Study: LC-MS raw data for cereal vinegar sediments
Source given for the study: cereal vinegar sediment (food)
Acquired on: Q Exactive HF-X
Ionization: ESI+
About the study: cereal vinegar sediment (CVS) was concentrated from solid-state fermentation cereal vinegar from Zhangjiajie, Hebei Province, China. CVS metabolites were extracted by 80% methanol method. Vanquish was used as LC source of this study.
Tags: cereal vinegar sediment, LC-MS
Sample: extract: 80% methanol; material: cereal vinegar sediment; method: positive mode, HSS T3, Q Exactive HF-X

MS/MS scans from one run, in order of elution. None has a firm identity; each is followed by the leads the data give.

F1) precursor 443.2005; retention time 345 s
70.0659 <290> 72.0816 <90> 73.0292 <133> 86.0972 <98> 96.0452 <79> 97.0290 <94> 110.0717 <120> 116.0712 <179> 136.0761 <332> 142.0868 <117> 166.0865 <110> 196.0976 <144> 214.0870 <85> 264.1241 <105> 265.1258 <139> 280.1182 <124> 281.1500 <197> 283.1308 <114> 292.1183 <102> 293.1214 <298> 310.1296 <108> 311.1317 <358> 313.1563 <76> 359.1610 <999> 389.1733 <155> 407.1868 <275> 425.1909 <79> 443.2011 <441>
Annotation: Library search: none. No formula scored well. Precursor loses C6H10O5 to 281.1500. Small ions: 142.0868 C7H12NO2+, 136.0761 C8H10NO+, 116.0712 C5H10NO2+, 110.0717 C5H8N3+, 97.0290 C5H5O2+, 96.0452 C5H6NO+, 86.0972 C5H12N+, 73.0292 C3H5O2+, 72.0816 C4H10N+, 70.0659 C4H8N+. Often a marker: 136.0761 (tyrosine immonium), 70.0659 (proline immonium); isomers are possible.

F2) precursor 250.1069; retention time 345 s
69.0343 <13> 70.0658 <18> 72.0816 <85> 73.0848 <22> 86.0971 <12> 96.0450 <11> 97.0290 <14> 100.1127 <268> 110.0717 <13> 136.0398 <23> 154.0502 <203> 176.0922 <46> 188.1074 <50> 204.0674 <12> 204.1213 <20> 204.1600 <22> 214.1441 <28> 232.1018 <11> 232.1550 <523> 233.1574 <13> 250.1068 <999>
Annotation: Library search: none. No formula scored well. Small ions: 154.0502 C7H8NO3+, 100.1127 C6H14N+, 72.0816 C4H10N+.

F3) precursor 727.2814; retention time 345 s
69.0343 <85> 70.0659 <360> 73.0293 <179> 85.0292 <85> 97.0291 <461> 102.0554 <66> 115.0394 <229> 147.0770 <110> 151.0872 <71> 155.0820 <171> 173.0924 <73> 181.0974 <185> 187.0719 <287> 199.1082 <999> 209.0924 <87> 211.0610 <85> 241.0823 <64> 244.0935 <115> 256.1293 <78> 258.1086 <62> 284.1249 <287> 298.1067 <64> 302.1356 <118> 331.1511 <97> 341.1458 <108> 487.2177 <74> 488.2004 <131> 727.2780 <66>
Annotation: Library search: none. No formula scored well. Small ions: 173.0924 C7H13N2O3+, 155.0820 C7H11N2O2+, 151.0872 C8H11N2O+, 147.0770 C5H11N2O3+, 115.0394 C5H7O3+, 102.0554 C4H8NO2+, 97.0291 C5H5O2+, 85.0292 C4H5O2+, 73.0293 C3H5O2+, 70.0659 C4H8N+, 69.0343 C4H5O+. Often a marker: 70.0659 (proline immonium); isomers are possible.

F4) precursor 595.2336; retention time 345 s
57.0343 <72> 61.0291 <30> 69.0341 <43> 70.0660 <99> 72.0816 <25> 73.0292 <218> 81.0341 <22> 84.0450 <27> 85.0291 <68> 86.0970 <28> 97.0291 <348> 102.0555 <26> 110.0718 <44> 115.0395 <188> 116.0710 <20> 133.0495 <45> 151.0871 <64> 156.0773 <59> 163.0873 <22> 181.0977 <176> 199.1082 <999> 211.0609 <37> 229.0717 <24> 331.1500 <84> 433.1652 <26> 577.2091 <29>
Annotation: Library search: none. No formula scored well. Small ions: 156.0773 C6H10N3O2+, 151.0871 C8H11N2O+, 115.0395 C5H7O3+, 97.0291 C5H5O2+, 85.0291 C4H5O2+, 73.0292 C3H5O2+, 70.0660 C4H8N+, 57.0343 C3H5O+.

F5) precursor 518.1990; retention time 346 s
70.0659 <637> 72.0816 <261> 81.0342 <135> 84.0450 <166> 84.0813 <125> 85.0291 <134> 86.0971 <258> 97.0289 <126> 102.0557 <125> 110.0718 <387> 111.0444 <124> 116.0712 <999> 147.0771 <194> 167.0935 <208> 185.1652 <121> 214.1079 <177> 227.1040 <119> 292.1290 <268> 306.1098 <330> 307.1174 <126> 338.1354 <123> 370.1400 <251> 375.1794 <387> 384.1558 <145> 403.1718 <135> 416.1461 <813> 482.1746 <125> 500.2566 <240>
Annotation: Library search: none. No formula scored well. Small ions: 167.0935 C7H11N4O+, 147.0771 C5H11N2O3+, 116.0712 C5H10NO2+, 111.0444 C6H7O2+, 110.0718 C5H8N3+, 102.0557 C4H8NO2+, 97.0289 C5H5O2+, 86.0971 C5H12N+, 85.0291 C4H5O2+, 84.0813 C5H10N+, 84.0450 C4H6NO+, 81.0342 C5H5O+, 72.0816 C4H10N+, 70.0659 C4H8N+. Often a marker: 110.0718 (histidine immonium), 86.0971 (leucine or isoleucine immonium), 84.0450 (glutamate or glutamine fragment); isomers are possible.

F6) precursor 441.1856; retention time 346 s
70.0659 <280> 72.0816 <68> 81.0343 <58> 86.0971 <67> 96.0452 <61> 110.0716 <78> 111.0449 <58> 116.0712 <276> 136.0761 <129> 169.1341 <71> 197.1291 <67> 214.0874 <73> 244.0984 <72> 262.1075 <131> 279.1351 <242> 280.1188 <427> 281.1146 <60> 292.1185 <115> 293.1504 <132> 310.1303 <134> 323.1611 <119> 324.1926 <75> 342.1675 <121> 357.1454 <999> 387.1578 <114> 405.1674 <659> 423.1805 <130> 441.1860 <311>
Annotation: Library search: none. No formula scored well. Precursor loses 2 H2O to 405.1674, C6H10O5 to 279.1351. Small ions: 169.1341 C9H17N2O+, 136.0761 C8H10NO+, 116.0712 C5H10NO2+, 111.0449 C6H7O2+, 110.0716 C5H8N3+, 96.0452 C5H6NO+, 86.0971 C5H12N+, 81.0343 C5H5O+, 72.0816 C4H10N+, 70.0659 C4H8N+. Often a marker: 70.0659 (proline immonium); isomers are possible.

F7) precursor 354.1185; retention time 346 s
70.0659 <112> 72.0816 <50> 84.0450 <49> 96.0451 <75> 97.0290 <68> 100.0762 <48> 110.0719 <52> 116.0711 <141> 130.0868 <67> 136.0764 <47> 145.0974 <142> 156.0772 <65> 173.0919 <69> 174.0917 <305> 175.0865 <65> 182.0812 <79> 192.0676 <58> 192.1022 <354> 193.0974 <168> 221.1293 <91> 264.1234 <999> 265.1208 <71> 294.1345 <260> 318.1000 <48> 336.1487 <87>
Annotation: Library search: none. No formula scored well. Small ions: 156.0772 C6H10N3O2+, 145.0974 C6H13N2O2+, 130.0868 C6H12NO2+, 116.0711 C5H10NO2+, 110.0719 C5H8N3+, 97.0290 C5H5O2+, 96.0451 C5H6NO+, 72.0816 C4H10N+, 70.0659 C4H8N+.

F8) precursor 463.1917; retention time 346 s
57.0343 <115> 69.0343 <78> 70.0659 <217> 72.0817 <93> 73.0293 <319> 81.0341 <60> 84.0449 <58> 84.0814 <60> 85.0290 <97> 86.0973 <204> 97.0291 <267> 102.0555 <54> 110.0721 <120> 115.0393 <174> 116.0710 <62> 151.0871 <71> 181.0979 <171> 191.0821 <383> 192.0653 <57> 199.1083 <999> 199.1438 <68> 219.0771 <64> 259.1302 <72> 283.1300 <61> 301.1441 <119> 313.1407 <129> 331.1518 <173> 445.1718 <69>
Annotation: Ion formula probably C19H31N2O11+. Estimated probability 0.72.
Peak formulas, by exact mass: 57.0343: C3H5O+ | 69.0343: C4H5O+ | 70.0659: C4H8N+ | 72.0817: C4H10N+ | 73.0293: C3H5O2+ | 81.0341: C5H5O+ | 84.0449: C4H6NO+ | 84.0814: C5H10N+ | 85.0290: C4H5O2+ | 86.0973: C5H12N+ | 97.0291: C5H5O2+ | 102.0555: C4H8NO2+ | 115.0393: C5H7O3+ | 116.0710: C5H10NO2+ | 151.0871: C8H11N2O+ | 181.0979: C9H13N2O2+ | 191.0821: C10H11N2O2+ | 199.1083: C9H15N2O3+ | 219.0771: C11H11N2O3+ | 259.1302: C11H19N2O5+ | 283.1300: C13H19N2O5+ | 301.1441: C18H21O4+ | 313.1407: C14H21N2O6+ | 331.1518: C14H23N2O7+

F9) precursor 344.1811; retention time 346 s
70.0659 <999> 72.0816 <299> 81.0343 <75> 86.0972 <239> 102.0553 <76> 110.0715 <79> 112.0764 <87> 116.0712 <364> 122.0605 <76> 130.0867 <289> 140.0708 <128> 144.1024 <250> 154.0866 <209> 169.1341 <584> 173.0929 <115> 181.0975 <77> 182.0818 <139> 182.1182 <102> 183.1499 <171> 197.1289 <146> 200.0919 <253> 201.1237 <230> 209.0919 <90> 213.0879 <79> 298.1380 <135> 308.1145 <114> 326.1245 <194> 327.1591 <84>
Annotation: [M+H]+ of C15H25N3O6; a weak lead is Pro-Val-Glu, CC(C)C(NC(=O)C1CCCN1)C(=O)NC(CCC(=O)O)C(=O)O or something close to it. Estimated probability 0.51.
Peak formulas, by exact mass: 70.0659: C4H8N+ | 72.0816: C4H10N+ | 81.0343: C5H5O+ | 86.0972: C5H12N+ | 102.0553: C4H8NO2+ | 110.0715: C5H8N3+ | 112.0764: C6H10NO+ | 116.0712: C5H10NO2+ | 122.0605: C7H8NO+ | 130.0867: C6H12NO2+ | 140.0708: C7H10NO2+ | 144.1024: C7H14NO2+ | 154.0866: C8H12NO2+ | 169.1341: C9H17N2O+ | 173.0929: C7H13N2O3+ | 181.0975: C9H13N2O2+ | 182.0818: C9H12NO3+ | 182.1182: C10H16NO2+ | 183.1499: C10H19N2O+ | 197.1289: C10H17N2O2+ | 200.0919: C9H14NO4+ | 201.1237: C9H17N2O3+ | 213.0879: C9H13N2O4+

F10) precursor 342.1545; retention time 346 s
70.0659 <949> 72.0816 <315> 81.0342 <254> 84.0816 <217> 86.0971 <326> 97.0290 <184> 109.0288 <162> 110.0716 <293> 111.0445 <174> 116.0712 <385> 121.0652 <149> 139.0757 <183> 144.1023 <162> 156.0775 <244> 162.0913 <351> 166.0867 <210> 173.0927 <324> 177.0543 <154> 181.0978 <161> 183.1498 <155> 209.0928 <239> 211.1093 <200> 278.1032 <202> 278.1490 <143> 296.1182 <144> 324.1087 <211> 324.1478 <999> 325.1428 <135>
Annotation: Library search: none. No formula scored well. Precursor loses C6H12O6 to 162.0913, C8H13NO5 to 139.0757. Small ions: 173.0927 C7H13N2O3+, 156.0775 C6H10N3O2+, 144.1023 C7H14NO2+, 121.0652 C8H9O+, 116.0712 C5H10NO2+, 111.0445 C6H7O2+, 110.0716 C5H8N3+, 109.0288 C6H5O2+, 97.0290 C5H5O2+, 86.0971 C5H12N+, 84.0816 C5H10N+, 81.0342 C5H5O+, 72.0816 C4H10N+, 70.0659 C4H8N+. Often a marker: 110.0716 (histidine immonium), 86.0971 (leucine or isoleucine immonium), 84.0816 (lysine or pipecolate immonium); isomers are possible.

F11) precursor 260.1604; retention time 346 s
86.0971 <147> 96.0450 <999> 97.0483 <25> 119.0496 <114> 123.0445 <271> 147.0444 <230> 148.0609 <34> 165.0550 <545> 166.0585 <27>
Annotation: Likely formula C11H21N3O4 ([M+H]+, ion C11H22N3O4+). A better scan would help confirm this. Estimated probability 0.91.
Peak formulas, by exact mass: 86.0971: C5H12N+ | 96.0450: C5H6NO+ | 119.0496: C8H7O+ | 123.0445: C7H7O2+

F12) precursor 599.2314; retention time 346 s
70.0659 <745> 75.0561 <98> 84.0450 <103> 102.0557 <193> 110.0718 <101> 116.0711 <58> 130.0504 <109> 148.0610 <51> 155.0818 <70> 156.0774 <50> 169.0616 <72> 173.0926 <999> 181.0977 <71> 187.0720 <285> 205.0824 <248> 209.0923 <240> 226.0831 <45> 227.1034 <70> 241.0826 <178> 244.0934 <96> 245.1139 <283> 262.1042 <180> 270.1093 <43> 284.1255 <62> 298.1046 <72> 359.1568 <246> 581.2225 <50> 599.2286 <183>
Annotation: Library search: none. No formula scored well. Small ions: 173.0926 C7H13N2O3+, 169.0616 C7H9N2O3+, 156.0774 C6H10N3O2+, 155.0818 C7H11N2O2+, 148.0610 C5H10NO4+, 130.0504 C5H8NO3+, 116.0711 C5H10NO2+, 110.0718 C5H8N3+, 102.0557 C4H8NO2+, 84.0450 C4H6NO+, 75.0561 C2H7N2O+, 70.0659 C4H8N+. Often a marker: 70.0659 (proline immonium); isomers are possible.

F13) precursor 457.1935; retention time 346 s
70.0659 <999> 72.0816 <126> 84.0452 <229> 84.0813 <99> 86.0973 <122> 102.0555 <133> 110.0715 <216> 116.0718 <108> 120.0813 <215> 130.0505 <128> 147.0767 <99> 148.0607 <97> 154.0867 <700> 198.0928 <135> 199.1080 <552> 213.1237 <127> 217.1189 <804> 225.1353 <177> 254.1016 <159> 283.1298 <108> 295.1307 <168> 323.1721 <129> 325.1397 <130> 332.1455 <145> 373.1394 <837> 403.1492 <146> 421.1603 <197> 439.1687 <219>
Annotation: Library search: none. Formula candidates: C20H33N4O4S2+ (91% of fragment height). Small ions: 154.0867 C8H12NO2+, 147.0767 C5H11N2O3+, 130.0505 C5H8NO3+, 120.0813 C8H10N+, 110.0715 C5H8N3+, 102.0555 C4H8NO2+, 86.0973 C5H12N+, 84.0813 C5H10N+, 84.0452 C4H6NO+, 72.0816 C4H10N+, 70.0659 C4H8N+. Often a marker: 120.0813 (phenylalanine immonium), 110.0715 (histidine immonium), 84.0452 (glutamate or glutamine fragment); isomers are possible.

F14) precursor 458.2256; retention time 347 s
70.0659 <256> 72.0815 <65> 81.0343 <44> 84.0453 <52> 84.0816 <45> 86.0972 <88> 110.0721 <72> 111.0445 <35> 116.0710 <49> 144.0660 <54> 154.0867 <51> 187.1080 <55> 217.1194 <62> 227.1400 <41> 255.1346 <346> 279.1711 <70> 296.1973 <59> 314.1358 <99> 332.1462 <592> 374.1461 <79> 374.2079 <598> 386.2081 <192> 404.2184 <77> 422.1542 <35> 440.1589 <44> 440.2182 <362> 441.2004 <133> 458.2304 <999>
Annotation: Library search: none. No formula scored well. Precursor loses NH3 to 441.2004, H2O to 440.2182. Small ions: 154.0867 C8H12NO2+, 144.0660 C6H10NO3+, 116.0710 C5H10NO2+, 111.0445 C6H7O2+, 110.0721 C5H8N3+, 86.0972 C5H12N+, 84.0816 C5H10N+, 84.0453 C4H6NO+, 81.0343 C5H5O+, 72.0815 C4H10N+, 70.0659 C4H8N+. Often a marker: 70.0659 (proline immonium); isomers are possible.

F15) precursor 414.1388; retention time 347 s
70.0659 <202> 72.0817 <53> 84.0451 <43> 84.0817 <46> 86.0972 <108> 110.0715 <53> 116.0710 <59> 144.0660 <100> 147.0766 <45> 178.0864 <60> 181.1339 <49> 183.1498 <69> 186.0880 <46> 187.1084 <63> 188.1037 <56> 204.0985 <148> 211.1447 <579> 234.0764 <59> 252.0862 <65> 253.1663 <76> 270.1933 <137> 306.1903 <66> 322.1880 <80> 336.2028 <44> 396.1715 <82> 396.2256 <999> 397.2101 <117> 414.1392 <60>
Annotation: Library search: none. No formula scored well. Small ions: 144.0660 C6H10NO3+, 116.0710 C5H10NO2+, 110.0715 C5H8N3+, 86.0972 C5H12N+, 70.0659 C4H8N+. Often a marker: 70.0659 (proline immonium); isomers are possible.

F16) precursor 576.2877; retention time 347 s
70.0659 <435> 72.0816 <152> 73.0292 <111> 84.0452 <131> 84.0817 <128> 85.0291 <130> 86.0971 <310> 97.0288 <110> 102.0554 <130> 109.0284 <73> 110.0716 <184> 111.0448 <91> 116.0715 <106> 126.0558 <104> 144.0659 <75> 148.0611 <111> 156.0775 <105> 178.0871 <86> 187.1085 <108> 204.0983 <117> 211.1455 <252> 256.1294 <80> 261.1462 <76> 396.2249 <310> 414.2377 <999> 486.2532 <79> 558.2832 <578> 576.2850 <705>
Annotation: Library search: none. No formula scored well. Precursor loses C6H10O5 to 414.2377. Small ions: 156.0775 C6H10N3O2+, 148.0611 C5H10NO4+, 144.0659 C6H10NO3+, 126.0558 C6H8NO2+, 116.0715 C5H10NO2+, 111.0448 C6H7O2+, 110.0716 C5H8N3+, 109.0284 C6H5O2+, 102.0554 C4H8NO2+, 97.0288 C5H5O2+, 86.0971 C5H12N+, 85.0291 C4H5O2+, 84.0452 C4H6NO+, 73.0292 C3H5O2+, 72.0816 C4H10N+, 70.0659 C4H8N+. Often a marker: 110.0716 (histidine immonium), 86.0971 (leucine or isoleucine immonium), 70.0659 (proline immonium); isomers are possible.

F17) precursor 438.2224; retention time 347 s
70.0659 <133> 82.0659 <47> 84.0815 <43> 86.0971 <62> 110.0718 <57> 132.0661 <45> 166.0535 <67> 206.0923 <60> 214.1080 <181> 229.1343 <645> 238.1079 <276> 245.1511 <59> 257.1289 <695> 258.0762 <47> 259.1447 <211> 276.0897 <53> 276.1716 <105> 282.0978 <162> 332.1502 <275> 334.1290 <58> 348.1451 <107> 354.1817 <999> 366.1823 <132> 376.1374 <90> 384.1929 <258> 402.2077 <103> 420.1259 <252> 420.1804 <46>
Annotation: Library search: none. Formula candidates: C21H32N3O7+ (85% of fragment height). Precursor loses 3 H2O to 384.1929, C6H10O5 to 276.1716. Small ions: 110.0718 C5H8N3+, 86.0971 C5H12N+, 70.0659 C4H8N+.

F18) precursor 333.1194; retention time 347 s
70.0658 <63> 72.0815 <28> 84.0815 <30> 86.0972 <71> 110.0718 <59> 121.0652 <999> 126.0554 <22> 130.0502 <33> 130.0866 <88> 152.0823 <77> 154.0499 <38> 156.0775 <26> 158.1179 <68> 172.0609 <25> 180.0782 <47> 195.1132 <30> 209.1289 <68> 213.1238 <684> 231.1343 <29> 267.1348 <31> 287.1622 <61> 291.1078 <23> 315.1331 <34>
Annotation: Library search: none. Formula candidates: C15H17N4O5+ (83% of fragment height). Small ions: 158.1179 C8H16NO2+, 152.0823 C7H10N3O+, 130.0866 C6H12NO2+, 121.0652 C8H9O+, 110.0718 C5H8N3+, 86.0972 C5H12N+, 70.0658 C4H8N+.

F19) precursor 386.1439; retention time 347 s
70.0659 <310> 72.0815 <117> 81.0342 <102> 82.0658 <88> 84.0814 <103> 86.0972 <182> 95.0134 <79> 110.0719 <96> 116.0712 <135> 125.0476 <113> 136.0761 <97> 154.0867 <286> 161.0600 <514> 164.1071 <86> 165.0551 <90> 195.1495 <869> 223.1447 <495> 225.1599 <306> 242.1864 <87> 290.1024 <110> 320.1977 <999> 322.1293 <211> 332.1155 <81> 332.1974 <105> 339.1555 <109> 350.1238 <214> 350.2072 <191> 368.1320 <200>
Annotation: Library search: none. No formula scored well. Precursor loses 2 H2O to 350.1238, CH2O2 + H2O to 322.1293. Small ions: 154.0867 C8H12NO2+, 136.0761 C8H10NO+, 116.0712 C5H10NO2+, 110.0719 C5H8N3+, 95.0134 C5H3O2+, 86.0972 C5H12N+, 84.0814 C5H10N+, 82.0658 C5H8N+, 81.0342 C5H5O+, 72.0815 C4H10N+, 70.0659 C4H8N+. Often a marker: 86.0972 (leucine or isoleucine immonium), 70.0659 (proline immonium); isomers are possible.
